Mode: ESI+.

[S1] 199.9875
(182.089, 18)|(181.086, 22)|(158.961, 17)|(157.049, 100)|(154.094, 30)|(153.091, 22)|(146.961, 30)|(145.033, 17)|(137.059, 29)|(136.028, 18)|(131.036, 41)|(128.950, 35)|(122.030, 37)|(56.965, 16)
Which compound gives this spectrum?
Probably not a sample metabolite as such: iron adduct ion, FeC5H8N2O3+. A better scan would help confirm this. Estimated probability 0.93. RT 2.7 min.

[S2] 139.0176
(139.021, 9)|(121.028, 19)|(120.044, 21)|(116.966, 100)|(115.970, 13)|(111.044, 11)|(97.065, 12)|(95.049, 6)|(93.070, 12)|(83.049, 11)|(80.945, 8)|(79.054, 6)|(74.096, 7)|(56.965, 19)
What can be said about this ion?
Unknown. RT 2.8 min.

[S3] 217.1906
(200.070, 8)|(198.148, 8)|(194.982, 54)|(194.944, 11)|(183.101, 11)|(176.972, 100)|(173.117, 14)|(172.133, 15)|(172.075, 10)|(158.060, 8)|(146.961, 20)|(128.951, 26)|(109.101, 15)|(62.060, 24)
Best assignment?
Losses from the precursor: C2H7N to 172.133. Small ions: 172.133 C9H18NO2+, 109.101 C8H13+, 62.060 C2H8NO+. RT 2.8 min.

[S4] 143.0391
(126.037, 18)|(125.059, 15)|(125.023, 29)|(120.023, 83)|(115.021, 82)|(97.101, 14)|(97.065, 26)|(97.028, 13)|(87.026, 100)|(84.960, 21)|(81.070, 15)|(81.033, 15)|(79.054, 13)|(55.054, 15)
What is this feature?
Small ions: 97.065 C6H9O+, 81.070 C6H9+, 81.033 C5H5O+, 79.054 C6H7+, 55.054 C4H7+. RT 2.7 min.

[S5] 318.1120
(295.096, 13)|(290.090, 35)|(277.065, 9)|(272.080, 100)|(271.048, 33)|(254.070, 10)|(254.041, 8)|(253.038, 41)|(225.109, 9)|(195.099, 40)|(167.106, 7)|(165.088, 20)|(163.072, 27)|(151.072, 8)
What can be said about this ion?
Small ions: 167.106 C10H15O2+. RT 2.8 min.

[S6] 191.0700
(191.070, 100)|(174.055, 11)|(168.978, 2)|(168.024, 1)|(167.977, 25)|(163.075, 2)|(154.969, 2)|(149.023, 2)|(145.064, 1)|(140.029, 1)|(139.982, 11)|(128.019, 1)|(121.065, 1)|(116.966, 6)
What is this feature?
Best ion formula, uncertain: C11H11O3+. A better scan would help confirm this. RT 2.8 min.

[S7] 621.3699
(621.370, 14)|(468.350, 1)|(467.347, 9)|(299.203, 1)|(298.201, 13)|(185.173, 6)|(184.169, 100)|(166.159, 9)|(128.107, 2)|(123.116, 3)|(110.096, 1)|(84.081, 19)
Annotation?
Small ions: 166.159 C11H20N+, 84.081 C5H10N+. Commonly read as 84.081 (lysine or pipecolate immonium), though other structures fit. RT 2.8 min.

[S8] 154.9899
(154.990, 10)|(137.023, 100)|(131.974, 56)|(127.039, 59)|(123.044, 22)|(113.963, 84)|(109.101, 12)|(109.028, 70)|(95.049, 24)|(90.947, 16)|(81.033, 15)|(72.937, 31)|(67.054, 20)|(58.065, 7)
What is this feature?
Probably not a sample metabolite as such: iron adduct ion, FeC4H7N2O+. Estimated probability 0.93. RT 2.8 min.

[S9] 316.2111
(316.211, 100) C16H30NO5+ precursor|(298.117, 6)|(276.054, 10)|(271.048, 75)|(253.038, 96)|(235.027, 6)|(216.123, 15) C10H18NO4+|(165.065, 8)|(140.143, 18) C9H18N+|(123.117, 37) C9H15+|(116.107, 39) C6H14NO+|(102.091, 62) C5H12NO+|(81.070, 9) C6H9+|(58.065, 18) C3H8N+
Identity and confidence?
Best ion formula, uncertain: C16H30NO5+. Estimated probability 0.56. RT 2.8 min.
Chance of each structure for C16H29NO5 [M+H]+: COC(=O)CCC(=O)OCCN1C(C)(C)CC(O)CC1(C)C, p=20% | C=C(CC(=O)OC)OOCCN1C(C)(C)CC(O)CC1(C)C, p=7% | none of these, p=73%

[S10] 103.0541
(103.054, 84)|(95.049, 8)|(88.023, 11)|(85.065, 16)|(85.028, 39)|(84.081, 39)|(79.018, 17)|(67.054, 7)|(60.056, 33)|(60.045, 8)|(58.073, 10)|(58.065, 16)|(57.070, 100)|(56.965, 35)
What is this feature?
Unassigned. RT 2.7 min.

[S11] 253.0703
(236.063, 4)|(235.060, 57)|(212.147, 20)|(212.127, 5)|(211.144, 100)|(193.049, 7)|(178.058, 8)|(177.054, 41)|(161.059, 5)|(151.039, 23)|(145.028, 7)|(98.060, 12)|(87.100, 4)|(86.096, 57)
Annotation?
Losses from the precursor: H2O to 235.060. Small ions: 98.060 C5H8NO+. RT 2.8 min.

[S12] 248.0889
(248.089, 100) C11H15NNaO4+ precursor|(230.080, 8)|(224.927, 14)|(217.059, 6)|(208.094, 35)|(207.099, 9)|(188.070, 6) C11H10NO2+|(127.111, 6) C8H15O+|(124.073, 14) C5H11NNaO+|(124.039, 6) C6H6NO2+|(123.055, 7)|(106.086, 49) C4H12NO2+|(99.080, 6) C6H11O+|(71.085, 7) C5H11+
What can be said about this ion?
Best ion formula, uncertain: C11H15NNaO4+. Estimated probability 0.56. RT 2.8 min.

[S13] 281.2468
(263.237, 31) C18H31O+|(259.055, 36)|(258.091, 61)|(245.226, 47) C18H29+|(241.044, 100)|(133.101, 24) C10H13+|(111.117, 23) C8H15+|(109.101, 26) C8H13+|(97.101, 63) C7H13+|(95.085, 49) C7H11+|(83.085, 56) C6H11+|(81.070, 48) C6H9+|(69.070, 68) C5H9+|(55.054, 26) C4H7+
Which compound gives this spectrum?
Ion formula C18H33O2+; adduct and structure open. Estimated probability 1.00. RT 2.7 min.

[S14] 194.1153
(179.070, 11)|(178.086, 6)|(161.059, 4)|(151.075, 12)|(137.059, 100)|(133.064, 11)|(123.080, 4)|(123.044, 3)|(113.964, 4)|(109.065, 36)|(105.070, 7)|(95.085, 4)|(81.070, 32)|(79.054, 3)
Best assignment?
Small ions: 81.070 C6H9+. RT 2.8 min.

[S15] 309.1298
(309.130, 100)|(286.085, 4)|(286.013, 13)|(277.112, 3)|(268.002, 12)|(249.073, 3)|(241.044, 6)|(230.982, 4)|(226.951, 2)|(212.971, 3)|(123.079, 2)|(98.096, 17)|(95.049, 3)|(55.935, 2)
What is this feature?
Best ion formula, uncertain: C14H22NaO6+. This ion alone may not settle the call. RT 2.8 min.

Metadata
Mass spectrometer: Q Exactive
Preparation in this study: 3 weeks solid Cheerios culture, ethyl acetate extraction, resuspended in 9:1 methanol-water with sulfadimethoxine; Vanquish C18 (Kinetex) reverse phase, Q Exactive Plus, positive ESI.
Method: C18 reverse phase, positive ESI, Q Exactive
Time: 3 weeks
Run type: medium control
Material: fungal culture extract
Extract: ethyl acetate
Title: Chemical and Genetic Fungal Diversity
